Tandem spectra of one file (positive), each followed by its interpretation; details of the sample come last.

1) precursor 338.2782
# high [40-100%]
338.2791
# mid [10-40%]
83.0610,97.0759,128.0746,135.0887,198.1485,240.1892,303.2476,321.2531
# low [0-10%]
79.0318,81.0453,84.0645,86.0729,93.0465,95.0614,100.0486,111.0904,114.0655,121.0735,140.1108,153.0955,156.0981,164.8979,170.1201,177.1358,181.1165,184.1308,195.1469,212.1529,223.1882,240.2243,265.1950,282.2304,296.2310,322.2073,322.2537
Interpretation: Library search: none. Formula: undetermined. Neutral losses: C3H6 to 296.2310. Fragments with one fitting formula: 97.0759 C5H9N2+, 83.0610 C4H7N2+, 81.0453 C4H5N2+. RT = 7.8 min

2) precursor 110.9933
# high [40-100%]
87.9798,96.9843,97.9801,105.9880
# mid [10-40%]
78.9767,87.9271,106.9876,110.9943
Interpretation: Reads as inorganic or metal-containing ion. Estimated probability 0.80. RT = 7.8 min

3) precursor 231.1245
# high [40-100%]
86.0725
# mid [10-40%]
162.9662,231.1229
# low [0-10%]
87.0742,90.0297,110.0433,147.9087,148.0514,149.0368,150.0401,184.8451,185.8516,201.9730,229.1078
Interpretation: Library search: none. Tentative formulas, best first: C12H15N4O+, score 0.14. RT = 7.6 min

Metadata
Acquired on: maXis
Study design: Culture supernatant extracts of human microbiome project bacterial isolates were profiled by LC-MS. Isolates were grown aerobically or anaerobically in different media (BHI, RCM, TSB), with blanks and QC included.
Run type: blank
Method: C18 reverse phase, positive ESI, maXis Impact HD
Title: HMP cultures full set
